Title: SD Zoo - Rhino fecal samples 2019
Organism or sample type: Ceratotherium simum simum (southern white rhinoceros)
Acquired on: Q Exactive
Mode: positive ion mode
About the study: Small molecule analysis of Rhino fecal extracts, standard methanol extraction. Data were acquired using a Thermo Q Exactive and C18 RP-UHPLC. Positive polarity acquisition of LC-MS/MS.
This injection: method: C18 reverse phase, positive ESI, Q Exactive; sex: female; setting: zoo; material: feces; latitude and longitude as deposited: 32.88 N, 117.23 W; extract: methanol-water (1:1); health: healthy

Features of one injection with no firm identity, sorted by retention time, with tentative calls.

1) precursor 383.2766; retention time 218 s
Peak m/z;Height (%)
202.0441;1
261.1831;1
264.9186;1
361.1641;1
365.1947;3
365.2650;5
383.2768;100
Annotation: Best ion formula, uncertain: C20H40NaO5+. This scan alone may not settle the call.

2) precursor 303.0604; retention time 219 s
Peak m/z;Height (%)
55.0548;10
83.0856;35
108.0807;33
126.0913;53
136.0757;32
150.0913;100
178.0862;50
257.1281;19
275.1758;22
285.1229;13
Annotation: By mass alone: 136.0757 C8H10NO+, 108.0807 C7H10N+, 83.0856 C6H11+. Commonly read as 136.0757 (tyrosine immonium), though other structures fit.

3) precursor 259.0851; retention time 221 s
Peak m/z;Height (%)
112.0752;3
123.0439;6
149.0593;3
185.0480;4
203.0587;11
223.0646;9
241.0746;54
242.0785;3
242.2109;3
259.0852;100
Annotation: Reads as metal adduct ion.

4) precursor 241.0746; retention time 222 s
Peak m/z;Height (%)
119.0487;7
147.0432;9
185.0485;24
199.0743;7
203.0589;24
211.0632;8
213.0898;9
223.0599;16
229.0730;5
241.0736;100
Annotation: Losses from the precursor: CH2O to 211.0632. By mass alone: 119.0487 C8H7O+.

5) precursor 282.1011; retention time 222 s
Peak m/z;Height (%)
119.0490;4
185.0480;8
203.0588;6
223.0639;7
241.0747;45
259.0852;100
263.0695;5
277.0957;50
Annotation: Reads as metal adduct ion.

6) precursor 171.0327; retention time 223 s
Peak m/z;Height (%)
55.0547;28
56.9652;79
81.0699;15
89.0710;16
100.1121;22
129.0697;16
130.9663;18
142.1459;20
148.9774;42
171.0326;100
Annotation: By mass alone: 55.0547 C4H7+.

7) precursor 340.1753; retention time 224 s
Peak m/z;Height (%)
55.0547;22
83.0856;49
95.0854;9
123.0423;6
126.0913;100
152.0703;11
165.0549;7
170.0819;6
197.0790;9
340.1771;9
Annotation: Best ion formula, uncertain: C17H26NO6+.
Fragment ions: m/z 55.0547 C4H7+; m/z 83.0856 C6H11+; m/z 95.0854 C7H11+; m/z 126.0913 C7H12NO+; m/z 152.0703 C8H10NO2+; m/z 165.0549 C9H9O3+; m/z 170.0819 C8H12NO3+; m/z 340.1771 C17H26NO6+ precursor

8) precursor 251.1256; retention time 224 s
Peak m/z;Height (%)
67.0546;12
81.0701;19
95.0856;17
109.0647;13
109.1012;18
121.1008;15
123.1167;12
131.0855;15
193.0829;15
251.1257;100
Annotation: Ion C12H20NaO4+, likely [M+Na]+ of C12H20O4; structure open.
Fragment ions: m/z 67.0546 C5H7+; m/z 81.0701 C6H9+; m/z 95.0856 C7H11+; m/z 109.0647 C7H9O+; m/z 109.1012 C8H13+; m/z 121.1008 C9H13+; m/z 123.1167 C9H15+; m/z 131.0855 C10H11+; m/z 193.0829 C9H14NaO3+ (C3H6O lost); m/z 251.1257 C12H20NaO4+ precursor

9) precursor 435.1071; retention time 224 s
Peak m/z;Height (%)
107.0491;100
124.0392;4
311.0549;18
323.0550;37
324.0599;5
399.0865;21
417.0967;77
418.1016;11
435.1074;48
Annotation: Ion C24H19O8+, likely [M+H]+ of C24H18O8; structure open.
Fragment ions: m/z 107.0491 C7H7O+; m/z 311.0549 C17H11O6+; m/z 323.0550 C18H11O6+; m/z 399.0865 C24H15O6+ (2 H2O lost); m/z 417.0967 C24H17O7+ (H2O lost); m/z 435.1074 C24H19O8+ precursor

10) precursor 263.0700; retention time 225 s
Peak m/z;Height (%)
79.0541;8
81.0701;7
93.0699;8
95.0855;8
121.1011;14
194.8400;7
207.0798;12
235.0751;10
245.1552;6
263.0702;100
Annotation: Best ion formula, uncertain: C17H11O3+.

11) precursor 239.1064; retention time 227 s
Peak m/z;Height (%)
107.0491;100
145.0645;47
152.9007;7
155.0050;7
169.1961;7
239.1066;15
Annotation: Ion C16H15O2+, likely [M+H]+ of C16H14O2; structure open.
Fragment ions: m/z 107.0491 C7H7O+; m/z 145.0645 C10H9O+ (C6H6O lost); m/z 239.1066 C16H15O2+ precursor
Structure candidates for C16H14O2 [M+H]+, most likely first: CC1C2Oc3ccccc3C1Oc1ccccc12 6%; 4-[2-(4-hydroxyphenyl)but-3-ynyl]phenol, C#CC(Cc1ccc(O)cc1)c1ccc(O)cc1 4%; 4-[(4-prop-2-ynoxyphenyl)methyl]phenol, C#CCOc1ccc(Cc2ccc(O)cc2)cc1 3%; none of these 87%

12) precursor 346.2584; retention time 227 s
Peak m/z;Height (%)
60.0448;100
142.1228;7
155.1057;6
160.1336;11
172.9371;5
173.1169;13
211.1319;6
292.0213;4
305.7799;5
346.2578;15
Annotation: Best ion formula, uncertain: C18H36NO5+. This scan alone may not settle the call.
Fragment ions: m/z 60.0448 C2H6NO+; m/z 142.1228 C8H16NO+; m/z 155.1057 C9H15O2+; m/z 160.1336 C8H18NO2+; m/z 173.1169 C9H17O3+; m/z 346.2578 C18H36NO5+ precursor

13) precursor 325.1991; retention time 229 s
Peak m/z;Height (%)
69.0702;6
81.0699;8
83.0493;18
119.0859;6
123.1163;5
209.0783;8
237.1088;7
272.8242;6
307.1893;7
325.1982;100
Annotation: Losses from the precursor: H2O to 307.1893. By mass alone: 119.0859 C9H11+, 83.0493 C5H7O+, 81.0699 C6H9+, 69.0702 C5H9+.

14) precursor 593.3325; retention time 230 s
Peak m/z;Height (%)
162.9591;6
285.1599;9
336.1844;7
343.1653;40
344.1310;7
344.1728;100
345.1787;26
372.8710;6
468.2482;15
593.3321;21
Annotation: Ion C33H45N4O6+, likely [M+H]+ of C33H44N4O6; structure open.
Fragment ions: m/z 285.1599 C17H21N2O2+; m/z 343.1653 C19H23N2O4+; m/z 344.1728 C19H24N2O4+•; m/z 468.2482 C26H34N3O5+; m/z 593.3321 C33H45N4O6+ precursor
Structure candidates for C33H44N4O6 [M+H]+, most likely first: CCC1=C(C)C(Cc2[nH]c(C=C3N=C(CC4NC(=O)C(C)C4CC)C(C)=C3CCC(=O)O)c(CCC(=O)O)c2C)NC1=O (in silico) 16%; none of these 84%

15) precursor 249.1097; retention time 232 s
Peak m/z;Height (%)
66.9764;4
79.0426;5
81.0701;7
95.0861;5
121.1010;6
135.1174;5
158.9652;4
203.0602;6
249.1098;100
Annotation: Best ion formula, uncertain: C12H18NaO4+.
Fragment ions: m/z 81.0701 C6H9+; m/z 95.0861 C7H11+; m/z 121.1010 C9H13+; m/z 135.1174 C10H15+; m/z 249.1098 C12H18NaO4+ precursor
Structure candidates for C12H18O4 [M+Na]+, most likely first: 4-ethoxycarbonylbicyclo[2.2.2]octane-1-carboxylic acid, CCOC(=O)C12CCC(C(=O)O)(CC1)CC2 12%; none of these 88%
